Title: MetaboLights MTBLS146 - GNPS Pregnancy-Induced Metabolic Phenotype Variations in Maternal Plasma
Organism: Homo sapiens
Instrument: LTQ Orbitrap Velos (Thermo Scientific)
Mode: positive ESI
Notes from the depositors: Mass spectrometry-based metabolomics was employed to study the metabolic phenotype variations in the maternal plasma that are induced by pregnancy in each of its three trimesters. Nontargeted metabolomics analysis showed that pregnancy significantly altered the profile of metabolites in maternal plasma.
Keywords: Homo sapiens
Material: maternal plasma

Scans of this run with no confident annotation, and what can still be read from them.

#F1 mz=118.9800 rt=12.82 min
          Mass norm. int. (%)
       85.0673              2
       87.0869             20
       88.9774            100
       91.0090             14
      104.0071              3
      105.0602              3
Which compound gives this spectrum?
Likely inorganic or metal-containing ion. This scan alone may not settle the call.

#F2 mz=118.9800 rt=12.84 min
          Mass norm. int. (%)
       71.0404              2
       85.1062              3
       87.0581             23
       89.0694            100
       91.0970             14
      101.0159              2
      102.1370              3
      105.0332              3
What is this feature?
Likely inorganic or metal-containing ion. This scan alone may not settle the call.

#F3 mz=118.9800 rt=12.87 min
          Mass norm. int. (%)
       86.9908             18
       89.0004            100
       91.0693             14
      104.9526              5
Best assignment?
Likely inorganic or metal-containing ion. This scan alone may not settle the call.

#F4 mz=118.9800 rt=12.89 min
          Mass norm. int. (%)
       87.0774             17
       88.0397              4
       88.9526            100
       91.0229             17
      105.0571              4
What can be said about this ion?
Likely inorganic or metal-containing ion. This scan alone may not settle the call.

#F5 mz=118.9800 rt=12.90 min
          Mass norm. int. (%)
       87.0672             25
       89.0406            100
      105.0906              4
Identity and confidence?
Likely inorganic or metal-containing ion. This scan alone may not settle the call.

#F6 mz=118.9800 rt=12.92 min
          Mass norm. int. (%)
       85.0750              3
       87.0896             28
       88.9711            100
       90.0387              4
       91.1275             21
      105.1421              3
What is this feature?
Likely inorganic or metal-containing ion. This scan alone may not settle the call.

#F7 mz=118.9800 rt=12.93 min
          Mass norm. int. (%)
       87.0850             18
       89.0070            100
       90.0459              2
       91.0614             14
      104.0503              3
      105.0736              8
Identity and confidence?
Likely inorganic or metal-containing ion. This scan alone may not settle the call.

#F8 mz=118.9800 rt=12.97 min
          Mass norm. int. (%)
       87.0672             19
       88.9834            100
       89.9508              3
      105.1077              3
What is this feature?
Likely inorganic or metal-containing ion. This scan alone may not settle the call.
